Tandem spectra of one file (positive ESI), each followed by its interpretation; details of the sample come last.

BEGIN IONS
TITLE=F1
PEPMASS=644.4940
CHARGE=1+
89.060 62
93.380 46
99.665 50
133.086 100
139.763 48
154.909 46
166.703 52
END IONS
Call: Likely formula C32H66O11 ([M+NH4]+, ion C32H70NO11+). Some main peaks are unassigned, so the spectrum may be mixed. tR 26.4 min. CE 30.

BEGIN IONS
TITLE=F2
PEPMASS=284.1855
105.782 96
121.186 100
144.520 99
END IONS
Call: The ion is C15H26NO4+. Another ion of the same compound would help confirm this. Some main peaks are unassigned, so the spectrum may be mixed. The spectrum may be mixed. tR 26.9 min. CE 30.

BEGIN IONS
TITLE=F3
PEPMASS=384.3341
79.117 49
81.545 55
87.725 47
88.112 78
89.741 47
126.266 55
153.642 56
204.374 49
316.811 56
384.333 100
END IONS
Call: Tentative composition C27H43O+. The selected precursor is its M+1 isotope peak. The spectrum may be mixed. tR 26.3 min. CE 30.

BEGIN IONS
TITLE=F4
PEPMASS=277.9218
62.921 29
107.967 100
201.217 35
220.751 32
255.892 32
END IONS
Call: Reads as inorganic or metal-containing ion. The spectrum may be mixed. tR 25.3 min. CE 30.

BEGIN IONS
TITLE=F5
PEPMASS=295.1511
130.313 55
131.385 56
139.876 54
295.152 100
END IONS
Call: Tentative composition C14H24NaO5+. Another ion of the same compound would help confirm this. The spectrum may be mixed. tR 26.7 min. CE 30.

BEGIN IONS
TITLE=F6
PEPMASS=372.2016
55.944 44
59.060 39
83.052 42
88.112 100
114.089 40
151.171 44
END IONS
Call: Tentative composition C18H30NO7+. Another ion of the same compound would help confirm this. Some main peaks are unassigned, so the spectrum may be mixed. The spectrum may be mixed. tR 26.7 min. CE 30.

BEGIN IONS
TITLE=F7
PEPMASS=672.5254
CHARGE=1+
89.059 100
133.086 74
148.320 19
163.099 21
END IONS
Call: Tentative composition C34H74NO11+. tR 26.3 min. CE 30.
Fragment ions: 89.059: C4H9O2+ | 133.086: C6H13O3+ | 163.099: C10H13NO+•

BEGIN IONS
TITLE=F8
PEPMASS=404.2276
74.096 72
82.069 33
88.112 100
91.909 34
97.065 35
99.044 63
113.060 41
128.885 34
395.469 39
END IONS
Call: Tentative composition C19H34NO8+. The spectrum may be mixed. tR 28.1 min. CE 30.
Fragment ions: 74.096: C4H12N+ | 88.112: C5H14N+ | 97.065: C6H9O+ | 99.044: C5H7O2+ | 113.060: C6H9O2+

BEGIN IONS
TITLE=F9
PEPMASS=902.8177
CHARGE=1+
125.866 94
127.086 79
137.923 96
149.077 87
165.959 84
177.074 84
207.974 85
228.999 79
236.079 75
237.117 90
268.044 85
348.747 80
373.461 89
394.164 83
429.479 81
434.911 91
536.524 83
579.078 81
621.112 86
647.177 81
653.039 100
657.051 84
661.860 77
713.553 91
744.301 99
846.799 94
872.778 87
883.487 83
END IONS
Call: Tentative composition C57H108NO6+. Some main peaks are unassigned, so the spectrum may be mixed. tR 26.5 min. CE 30.

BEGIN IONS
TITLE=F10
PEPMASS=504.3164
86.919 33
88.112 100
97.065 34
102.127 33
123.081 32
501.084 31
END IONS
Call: Tentative composition C25H46NO9+. The spectrum may be mixed. tR 27.1 min. CE 30.
Possible structures for C25H45NO9 [M+H]+ (probability): Pederin, C=C1CC(OC)(C(O)C(=O)NC(OC)C2CC(O)C(C)(C)C(CC(COC)OC)O2)OC(C)C1C (20%) | other (80%)
Fragment ions: 88.112: C5H14N+ | 97.065: C6H9O+ | 102.127: C6H16N+ | 123.081: C8H11O+

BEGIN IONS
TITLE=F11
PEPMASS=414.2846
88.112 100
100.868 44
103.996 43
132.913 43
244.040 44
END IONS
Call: Tentative composition C22H40NO6+. Another ion of the same compound would help confirm this. Some main peaks are unassigned, so the spectrum may be mixed. The spectrum may be mixed. tR 27.6 min. CE 30.

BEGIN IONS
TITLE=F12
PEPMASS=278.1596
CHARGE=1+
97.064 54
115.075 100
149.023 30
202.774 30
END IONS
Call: Tentative composition C12H24NO6+. tR 27.1 min. CE 30.
Fragment ions: 97.064: C6H9O+ | 115.075: C6H11O2+ | 149.023: C8H5O3+

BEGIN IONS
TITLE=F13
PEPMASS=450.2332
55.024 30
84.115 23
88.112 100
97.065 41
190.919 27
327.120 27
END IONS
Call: Ranked ion formulas (unconfirmed): C20H36NO10+ (44% of fragment height). Fragments with one fitting formula: 97.065 C6H9O+, 88.112 C5H14N+. The spectrum may be mixed. tR 28.4 min. CE 30.

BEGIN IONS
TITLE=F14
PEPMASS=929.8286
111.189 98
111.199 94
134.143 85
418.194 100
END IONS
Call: Tentative composition C58H109N2O6+. Another ion of the same compound would help confirm this. Some main peaks are unassigned, so the spectrum may be mixed. tR 26.5 min. CE 30.

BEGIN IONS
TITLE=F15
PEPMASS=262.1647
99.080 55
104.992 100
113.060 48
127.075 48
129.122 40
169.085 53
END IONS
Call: Tentative composition C12H24NO5+. The call may need more than this one scan. tR 28.1 min. CE 30.
Fragment ions: 99.080: C6H11O+ | 113.060: C6H9O2+ | 127.075: C7H11O2+ | 169.085: C9H13O3+ loss of C3H11NO2

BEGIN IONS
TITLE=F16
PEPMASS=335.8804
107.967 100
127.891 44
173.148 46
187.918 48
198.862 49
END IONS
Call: Reads as inorganic or metal-containing ion. The spectrum may be mixed. tR 25.9 min. CE 30.

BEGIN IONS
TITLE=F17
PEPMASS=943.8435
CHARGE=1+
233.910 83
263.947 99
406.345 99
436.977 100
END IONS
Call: Tentative composition C59H111N2O6+. Another ion of the same compound would help confirm this. Some main peaks are unassigned, so the spectrum may be mixed. tR 26.5 min. CE 30.

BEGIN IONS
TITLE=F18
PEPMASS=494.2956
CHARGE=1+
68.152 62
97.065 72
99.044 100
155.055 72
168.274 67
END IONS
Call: Tentative composition C23H44NO10+. tR 27.9 min. CE 30.
Fragment ions: 97.065: C6H9O+ | 99.044: C5H7O2+ | 155.055: C4H11O6+

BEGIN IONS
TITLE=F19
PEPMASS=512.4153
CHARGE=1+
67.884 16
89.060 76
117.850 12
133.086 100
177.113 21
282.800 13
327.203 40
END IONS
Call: Tentative composition C26H58NO8+. A better scan would help confirm this. tR 24.1 min. CE 30.
Possible structures for C26H54O8 [M+NH4]+ (probability): Dodecylheptaglycol, CCCCCCCCCCCCOCCOCCOCCOCCOCCOCCOCCO (25%) | CCCCCCOCCOCCOCCOCCOCCOCCOCCOCCCCCC (7%) | CCCCCCCOCCOCCOCCOCCOCCOCCOCCOCCCCC (5%) | other (63%)
Fragment ions: 89.060: C4H9O2+ | 133.086: C6H13O3+

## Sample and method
Instrument: Thermo Orbitrap ID-X Tribrid
Study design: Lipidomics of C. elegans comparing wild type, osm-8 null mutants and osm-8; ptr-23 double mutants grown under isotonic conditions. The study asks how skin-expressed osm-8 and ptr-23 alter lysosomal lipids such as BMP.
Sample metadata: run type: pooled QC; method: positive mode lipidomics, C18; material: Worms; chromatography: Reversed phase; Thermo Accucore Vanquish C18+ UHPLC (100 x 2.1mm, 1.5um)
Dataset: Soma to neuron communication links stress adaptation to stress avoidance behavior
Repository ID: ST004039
